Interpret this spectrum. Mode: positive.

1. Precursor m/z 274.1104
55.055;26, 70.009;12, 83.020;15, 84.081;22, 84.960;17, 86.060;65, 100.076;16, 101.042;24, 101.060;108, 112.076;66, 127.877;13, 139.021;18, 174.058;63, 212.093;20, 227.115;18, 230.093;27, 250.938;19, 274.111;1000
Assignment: Formula candidates: C12H20NO4S+ 0.70. The first would be C12H19NO4S as [M+H]+. Under C12H20NO4S+: assigned ions: 212.093 C10H14NO4+, 174.058 C7H12NO2S+, 139.021 C7H7OS+, 112.076 C6H10NO+, 101.060 C5H9O2+, 101.042 C5H9S+, 100.076 C5H10NO+, 86.060 C4H8NO+, 84.081 C5H10N+, 55.055 C4H7+. Eluted at 3.0 min.

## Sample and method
Organism or sample type: Rattus norvegicus
Acquired on: Q Exactive
Preparation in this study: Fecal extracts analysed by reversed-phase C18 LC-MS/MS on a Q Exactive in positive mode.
Treatment: control diet
Material: feces
Dataset: ONR Primary - Rat - fecal
